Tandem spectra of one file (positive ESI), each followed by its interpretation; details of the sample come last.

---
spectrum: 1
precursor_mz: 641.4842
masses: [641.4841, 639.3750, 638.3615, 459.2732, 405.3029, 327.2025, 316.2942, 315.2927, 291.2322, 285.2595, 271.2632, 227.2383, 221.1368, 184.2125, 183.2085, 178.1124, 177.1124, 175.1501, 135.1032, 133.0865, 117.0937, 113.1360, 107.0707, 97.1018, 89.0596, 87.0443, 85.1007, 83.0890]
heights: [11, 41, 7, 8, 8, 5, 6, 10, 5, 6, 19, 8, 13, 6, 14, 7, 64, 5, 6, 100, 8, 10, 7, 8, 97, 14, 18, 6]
annotation: ["C33H69O11+ precursor", null, null, null, null, "C14H31O8+", null, null, "C19H31O2+", null, "C17H35O2+", null, null, null, null, null, "C8H17O4+", null, null, "C6H13O3+", null, null, "C4H11O3+", "C7H13+", "C4H9O2+", "C4H7O2+", "C6H13+", null]
Call: Tentatively C13-Alcohol-10-ethoxylate, CCCCCCCCCCCCCOCCOCCOCCOCCOCCOCCOCCOCCOCCOCCO or a related isomer (C33H68O11, [M+H]+). Likely class: Organooxygen compounds. (p = 0.51). RT 4.8 min.
Chance of each structure for C33H68O11 [M+H]+: 0.34 C13-Alcohol-10-ethoxylate, CCCCCCCCCCCCCOCCOCCOCCOCCOCCOCCOCCOCCOCCOCCO; 0.03 CC(C)CCCCCCCCCCOCCOCCOCCOCCOCCOCCOCCOCCOCCOCCO; 0.63 something else

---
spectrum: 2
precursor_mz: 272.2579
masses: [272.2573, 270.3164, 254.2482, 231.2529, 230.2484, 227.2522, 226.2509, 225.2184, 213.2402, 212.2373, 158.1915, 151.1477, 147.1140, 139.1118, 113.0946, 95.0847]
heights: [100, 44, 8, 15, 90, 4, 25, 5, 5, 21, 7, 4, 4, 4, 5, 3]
annotation: ["C16H34NO2+ precursor", null, "C16H32NO+ (H2O lost)", null, "C14H32NO+ (C2H2O lost)", null, null, null, null, "C14H30N+ (C2H4O2 lost)", null, null, null, "C9H15O+", null, null]
Call: The ion is C16H34NO2+. This scan alone may not settle the call. (p = 0.94). RT 4.4 min.

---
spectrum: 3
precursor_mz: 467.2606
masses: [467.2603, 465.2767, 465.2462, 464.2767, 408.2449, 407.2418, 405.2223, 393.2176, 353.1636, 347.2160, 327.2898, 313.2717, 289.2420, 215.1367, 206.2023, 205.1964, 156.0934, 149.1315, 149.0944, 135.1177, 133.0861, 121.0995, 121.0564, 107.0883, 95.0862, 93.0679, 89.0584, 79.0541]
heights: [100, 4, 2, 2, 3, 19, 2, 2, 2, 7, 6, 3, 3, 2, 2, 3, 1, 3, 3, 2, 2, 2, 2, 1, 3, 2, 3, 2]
annotation: ["C23H40NaO8+ precursor", null, null, null, null, null, null, null, null, null, "C20H39O3+", null, null, null, null, null, null, "C11H17+", "C8H14NaO+", "C10H15+", "C6H13O3+", null, null, null, "C7H11+", null, null, "C6H7+"]
Call: Best ion formula, uncertain: C23H40NaO8+. (p = 0.83). RT 4.2 min.

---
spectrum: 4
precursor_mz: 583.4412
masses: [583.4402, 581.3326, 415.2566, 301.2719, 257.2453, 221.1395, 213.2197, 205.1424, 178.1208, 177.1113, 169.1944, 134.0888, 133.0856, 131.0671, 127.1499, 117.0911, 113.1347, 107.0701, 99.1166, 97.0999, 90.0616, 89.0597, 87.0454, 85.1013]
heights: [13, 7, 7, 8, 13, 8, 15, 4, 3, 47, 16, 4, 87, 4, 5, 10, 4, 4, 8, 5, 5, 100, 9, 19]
annotation: ["C30H63O10+ precursor", null, null, null, null, null, null, null, null, "C8H17O4+", "C12H25+", null, "C6H13O3+", null, null, "C6H13O2+", null, "C4H11O3+", "C7H15+", null, null, "C4H9O2+", null, "C6H13+"]
Call: Tentatively Polidocanol, CCCCCCCCCCCCOCCOCCOCCOCCOCCOCCOCCOCCOCCO or a related isomer (C30H62O10, [M+H]+). Likely class: Organooxygen compounds. (p = 0.57). RT 4.5 min.
Chance of each structure for C30H62O10 [M+H]+: 0.57 Polidocanol, CCCCCCCCCCCCOCCOCCOCCOCCOCCOCCOCCOCCOCCO; 0.43 something else

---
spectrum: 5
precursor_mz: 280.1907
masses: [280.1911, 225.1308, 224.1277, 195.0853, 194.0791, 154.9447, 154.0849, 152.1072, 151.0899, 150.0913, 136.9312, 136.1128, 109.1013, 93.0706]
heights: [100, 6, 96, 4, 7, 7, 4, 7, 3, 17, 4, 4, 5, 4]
annotation: ["C16H26NO3+ precursor", null, "C12H18NO3+ (C4H8 lost)", null, null, null, null, "C9H14NO+", null, "C9H12NO+", null, null, "C8H13+", null]
Call: Ion C16H26NO3+, likely [M+H]+ of C16H25NO3; structure open. This scan alone may not settle the call. (p = 0.76). RT 4.3 min.

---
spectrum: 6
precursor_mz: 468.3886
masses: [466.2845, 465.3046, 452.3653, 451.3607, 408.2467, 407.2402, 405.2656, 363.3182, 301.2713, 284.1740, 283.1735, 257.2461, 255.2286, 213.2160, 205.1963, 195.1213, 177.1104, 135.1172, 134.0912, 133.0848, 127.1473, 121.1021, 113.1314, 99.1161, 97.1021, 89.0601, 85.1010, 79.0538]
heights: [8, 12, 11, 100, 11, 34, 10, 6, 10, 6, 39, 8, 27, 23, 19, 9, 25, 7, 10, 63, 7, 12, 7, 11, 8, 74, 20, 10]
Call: Best ion formula, uncertain: C24H54NO7+. This scan alone may not settle the call. RT 4.7 min.

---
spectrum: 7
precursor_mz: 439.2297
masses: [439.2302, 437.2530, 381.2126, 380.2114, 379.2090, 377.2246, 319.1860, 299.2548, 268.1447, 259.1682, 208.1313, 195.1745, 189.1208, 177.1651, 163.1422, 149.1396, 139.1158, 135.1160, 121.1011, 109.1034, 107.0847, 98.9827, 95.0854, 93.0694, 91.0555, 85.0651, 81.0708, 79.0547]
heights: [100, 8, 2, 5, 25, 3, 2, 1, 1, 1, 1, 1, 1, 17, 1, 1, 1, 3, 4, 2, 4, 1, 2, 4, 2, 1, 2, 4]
annotation: ["C21H36NaO8+ precursor", null, null, null, "C19H32NaO6+ (C2H4O2 lost)", null, null, null, null, null, null, "C13H23O+", null, null, null, null, null, "C10H15+", "C9H13+", null, "C8H11+", null, "C7H11+", "C7H9+", null, "C5H9O+", "C6H9+", "C6H7+"]
Call: Best ion formula, uncertain: C21H36NaO8+. This scan alone may not settle the call. (p = 0.81). RT 4.0 min.

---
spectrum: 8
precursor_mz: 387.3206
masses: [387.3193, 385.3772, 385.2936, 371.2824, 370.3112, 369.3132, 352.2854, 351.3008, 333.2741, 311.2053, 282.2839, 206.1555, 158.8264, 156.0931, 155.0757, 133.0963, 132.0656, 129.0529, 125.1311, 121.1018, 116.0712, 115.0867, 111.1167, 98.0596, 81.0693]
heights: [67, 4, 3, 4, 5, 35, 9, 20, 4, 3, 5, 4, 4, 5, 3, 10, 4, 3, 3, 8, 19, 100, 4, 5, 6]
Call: Neutral losses: 2 H2O to 351.3008. By mass alone: 121.1018 C9H13+, 116.0712 C5H10NO2+, 115.0867 C5H11N2O+, 81.0693 C6H9+. RT 4.1 min.

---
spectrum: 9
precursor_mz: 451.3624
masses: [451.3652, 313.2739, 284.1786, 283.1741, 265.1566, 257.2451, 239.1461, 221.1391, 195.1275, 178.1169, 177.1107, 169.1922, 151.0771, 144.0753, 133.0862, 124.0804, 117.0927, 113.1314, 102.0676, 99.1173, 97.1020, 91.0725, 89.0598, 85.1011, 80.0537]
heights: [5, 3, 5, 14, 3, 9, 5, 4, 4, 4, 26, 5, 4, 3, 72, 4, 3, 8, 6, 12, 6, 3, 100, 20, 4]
annotation: ["C24H51O7+ precursor", null, null, "C12H27O7+", null, null, null, null, null, null, null, null, null, null, null, null, null, null, null, "C7H15+", "C7H13+", null, null, "C6H13+", null]
Call: Tentatively Hexaethylene glycol monododecyl ether, CCCCCCCCCCCCOCCOCCOCCOCCOCCOCCO or a related isomer (C24H50O7, [M+H]+). Likely class: Organooxygen compounds. (p = 0.55). RT 4.7 min.
Chance of each structure for C24H50O7 [M+H]+: 0.55 Hexaethylene glycol monododecyl ether, CCCCCCCCCCCCOCCOCCOCCOCCOCCOCCO; 0.45 something else

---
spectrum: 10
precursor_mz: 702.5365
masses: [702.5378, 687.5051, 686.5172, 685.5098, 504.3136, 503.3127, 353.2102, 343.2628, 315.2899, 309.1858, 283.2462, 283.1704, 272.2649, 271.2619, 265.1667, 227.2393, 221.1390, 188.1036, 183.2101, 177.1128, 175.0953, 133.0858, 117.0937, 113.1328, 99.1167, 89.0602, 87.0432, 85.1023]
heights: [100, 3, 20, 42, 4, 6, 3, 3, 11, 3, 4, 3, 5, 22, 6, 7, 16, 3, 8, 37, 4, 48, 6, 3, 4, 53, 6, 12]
annotation: ["C35H76NO12+ precursor", null, null, "C35H73O12+ (NH3 lost)", null, null, "C23H29O3+", "C23H35O2+", "C19H39O3+", "C21H25O2+", null, "C19H23O2+", null, "C17H35O2+", "C15H23NO3+•", null, "C10H21O5+", null, "C13H27+", "C8H17O4+", null, "C6H13O3+", null, "C8H17+", "C7H15+", "C4H9O2+", "C4H7O2+", null]
Call: Tentatively CCCCCCCCCCCCCOCCOCCOCCOCCOCCOCCOCCOCCOCCOCCOCCO or a related isomer (C35H72O12, [M+NH4]+). Likely class: Organooxygen compounds. (p = 0.52). RT 4.8 min.
Chance of each structure for C35H72O12 [M+NH4]+: 0.41 CCCCCCCCCCCCCOCCOCCOCCOCCOCCOCCOCCOCCOCCOCCOCCO; 0.07 CC(C)CCCCCCCCCCOCCOCCOCCOCCOCCOCCOCCOCCOCCOCCOCCO; 0.52 something else

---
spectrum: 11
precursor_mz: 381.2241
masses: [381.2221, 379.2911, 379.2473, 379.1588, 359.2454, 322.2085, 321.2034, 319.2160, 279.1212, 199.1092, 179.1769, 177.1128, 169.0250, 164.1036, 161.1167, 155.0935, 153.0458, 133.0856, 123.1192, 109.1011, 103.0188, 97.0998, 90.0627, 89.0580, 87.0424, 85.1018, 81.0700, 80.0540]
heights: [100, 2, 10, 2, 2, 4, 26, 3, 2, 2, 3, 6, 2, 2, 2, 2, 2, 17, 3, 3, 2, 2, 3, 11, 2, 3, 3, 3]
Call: Neutral losses: C2H4O2 to 321.2034. By mass alone: 109.1011 C8H13+, 85.1018 C6H13+, 81.0700 C6H9+. RT 4.4 min.

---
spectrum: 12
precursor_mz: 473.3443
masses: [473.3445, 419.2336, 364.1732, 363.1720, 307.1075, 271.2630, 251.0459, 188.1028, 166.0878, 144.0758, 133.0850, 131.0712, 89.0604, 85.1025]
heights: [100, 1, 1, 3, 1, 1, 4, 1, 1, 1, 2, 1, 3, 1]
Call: Best ion formula, uncertain: C24H50NaO7+. RT 4.6 min.

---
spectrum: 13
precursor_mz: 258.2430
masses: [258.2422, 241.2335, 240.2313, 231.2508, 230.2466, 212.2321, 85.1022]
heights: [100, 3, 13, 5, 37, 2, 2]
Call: The ion is C15H32NO2+. This scan alone may not settle the call. RT 4.2 min.

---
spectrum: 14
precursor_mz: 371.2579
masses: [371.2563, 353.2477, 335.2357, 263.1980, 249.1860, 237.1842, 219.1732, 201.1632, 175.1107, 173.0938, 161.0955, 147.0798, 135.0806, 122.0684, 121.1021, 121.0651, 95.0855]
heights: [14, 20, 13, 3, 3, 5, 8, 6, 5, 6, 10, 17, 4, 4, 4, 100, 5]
annotation: ["C24H35O3+ precursor", "C24H33O2+ (H2O lost)", "C24H31O+ (2 H2O lost)", null, null, "C15H25O2+", null, "C15H21+", null, null, "C11H13O+", "C10H11O+", null, null, null, "C8H9O+", "C7H11+"]
Call: Tentatively 3-Oxochola-1,4-dien-24-oic Acid, CC(CCC(=O)O)C1CCC2C3CCC4=CC(=O)C=CC4(C)C3CCC12C (C24H34O3, [M+H]+). Likely class: Steroids and steroid derivatives. (p = 0.62). RT 4.1 min.
Chance of each structure for C24H34O3 [M+H]+: 0.62 3-Oxochola-1,4-dien-24-oic Acid, CC(CCC(=O)O)C1CCC2C3CCC4=CC(=O)C=CC4(C)C3CCC12C; 0.38 something else

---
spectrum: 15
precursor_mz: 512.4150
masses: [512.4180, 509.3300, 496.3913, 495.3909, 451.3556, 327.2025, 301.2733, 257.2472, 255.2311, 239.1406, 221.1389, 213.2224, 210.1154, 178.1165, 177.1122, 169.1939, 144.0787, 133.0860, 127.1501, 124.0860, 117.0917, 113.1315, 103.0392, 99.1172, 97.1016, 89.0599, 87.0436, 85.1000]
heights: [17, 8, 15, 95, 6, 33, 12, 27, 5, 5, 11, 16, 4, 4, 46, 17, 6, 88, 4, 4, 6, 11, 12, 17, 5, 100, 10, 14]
annotation: ["C26H58NO8+ precursor", null, null, "C26H55O8+ (NH3 lost)", null, "C14H31O8+", null, "C16H33O2+", "C16H31O2+", null, "C10H21O5+", null, null, null, "C8H17O4+", null, null, "C6H13O3+", null, null, "C6H13O2+", "C8H17+", "C4H7O3+", "C7H15+", "C7H13+", "C4H9O2+", "C4H7O2+", null]
Call: Tentatively Dodecylheptaglycol, CCCCCCCCCCCCOCCOCCOCCOCCOCCOCCOCCO or a related isomer (C26H54O8, [M+NH4]+). Likely class: Organooxygen compounds. (p = 0.67). RT 4.6 min.
Chance of each structure for C26H54O8 [M+NH4]+: 0.67 Dodecylheptaglycol, CCCCCCCCCCCCOCCOCCOCCOCCOCCOCCOCCO; 0.33 something else

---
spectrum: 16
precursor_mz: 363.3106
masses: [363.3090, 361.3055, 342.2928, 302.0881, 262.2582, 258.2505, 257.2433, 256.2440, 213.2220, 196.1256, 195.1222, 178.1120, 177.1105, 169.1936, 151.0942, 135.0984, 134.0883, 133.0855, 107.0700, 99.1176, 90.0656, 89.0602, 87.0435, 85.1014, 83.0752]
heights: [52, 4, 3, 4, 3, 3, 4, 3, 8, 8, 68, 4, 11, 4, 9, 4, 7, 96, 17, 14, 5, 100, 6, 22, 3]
annotation: [null, null, null, null, null, null, null, null, "C14H29O+", null, "C8H19O5+", null, null, null, null, null, null, null, "C4H11O3+", "C7H15+", null, null, "C4H7O2+", "C6H13+", null]
Call: Tentatively 3,6,9,12-Tetraoxatetracosan-1-ol, CCCCCCCCCCCCOCCOCCOCCOCCO or a related isomer (C20H42O5, [M+H]+). Likely class: Organooxygen compounds. (p = 0.57). RT 4.8 min.
Chance of each structure for C20H42O5 [M+H]+: 0.40 3,6,9,12-Tetraoxatetracosan-1-ol, CCCCCCCCCCCCOCCOCCOCCOCCO; 0.60 something else

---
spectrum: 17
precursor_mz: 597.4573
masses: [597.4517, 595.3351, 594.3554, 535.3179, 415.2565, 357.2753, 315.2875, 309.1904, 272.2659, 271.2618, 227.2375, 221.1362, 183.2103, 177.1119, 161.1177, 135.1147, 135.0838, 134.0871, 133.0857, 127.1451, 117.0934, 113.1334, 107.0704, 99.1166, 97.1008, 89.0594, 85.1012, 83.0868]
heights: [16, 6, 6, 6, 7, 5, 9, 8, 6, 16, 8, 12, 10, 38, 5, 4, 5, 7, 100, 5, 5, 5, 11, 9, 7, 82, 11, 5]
annotation: ["C31H65O10+ precursor", null, null, null, null, null, null, "C14H29O7+", null, null, "C15H31O+", null, "C13H27+", "C8H17O4+", "C8H17O3+", null, null, null, "C6H13O3+", null, null, "C8H17+", "C4H11O3+", "C7H15+", "C7H13+", "C4H9O2+", "C6H13+", null]
Call: Ion C31H65O10+, likely [M+H]+ of C31H64O10; structure open. Likely class: Organooxygen compounds. (p = 0.81). RT 4.9 min.
Chance of each structure for C31H64O10 [M+H]+: 0.35 CCCCCCCCCCCCCOCCOCCOCCOCCOCCOCCOCCOCCOCCO; 0.04 CCCCCCCCCCC(C)COCCOCCOCCOCCOCCOCCOCCOCCOCCO; 0.04 CC(C)CCCCCCCCCCOCCOCCOCCOCCOCCOCCOCCOCCOCCO; 0.03 CCCCCCCC(CCCCC)OCCOCCOCCOCCOCCOCCOCCOCCOCCO; 0.54 something else

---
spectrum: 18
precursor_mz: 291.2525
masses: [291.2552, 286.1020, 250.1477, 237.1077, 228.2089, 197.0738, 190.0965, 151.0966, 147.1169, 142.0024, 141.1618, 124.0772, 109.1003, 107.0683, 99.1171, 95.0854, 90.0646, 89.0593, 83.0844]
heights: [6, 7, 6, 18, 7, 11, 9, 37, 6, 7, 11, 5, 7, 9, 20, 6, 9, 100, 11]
annotation: ["C16H35O4+ precursor", null, null, null, null, null, null, "C6H15O4+", "C11H15+", null, null, null, "C8H13+", null, "C7H15+", "C7H11+", null, null, null]
Call: Ion C16H35O4+, likely [M+H]+ of C16H34O4; structure open. Likely class: Organooxygen compounds. This scan alone may not settle the call. (p = 0.91). RT 4.1 min.
Chance of each structure for C16H34O4 [M+H]+: 0.35 2-[2-(2-decoxyethoxy)ethoxy]ethanol, CCCCCCCCCCOCCOCCOCCO; 0.65 something else

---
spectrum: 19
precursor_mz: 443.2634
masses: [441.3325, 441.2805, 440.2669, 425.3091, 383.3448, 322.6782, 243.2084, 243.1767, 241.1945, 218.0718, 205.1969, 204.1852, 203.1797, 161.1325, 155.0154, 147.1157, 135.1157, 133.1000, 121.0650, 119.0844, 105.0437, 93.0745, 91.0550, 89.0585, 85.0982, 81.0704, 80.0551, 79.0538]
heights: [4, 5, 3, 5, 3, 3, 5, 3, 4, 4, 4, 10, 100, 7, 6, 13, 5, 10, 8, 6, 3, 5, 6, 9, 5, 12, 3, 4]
annotation: [null, null, null, null, null, null, null, null, null, null, null, null, "C15H23+", "C12H17+", null, null, null, null, "C8H9O+", null, null, null, "C7H7+", null, null, "C6H9+", null, "C6H7+"]
Call: Best ion formula, uncertain: C23H39O8+. This scan alone may not settle the call. (p = 0.79). RT 4.1 min.

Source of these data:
Sample origin: Homo sapiens
Instrument: maXis
Run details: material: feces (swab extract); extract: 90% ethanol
Title: AMG 500 09202016
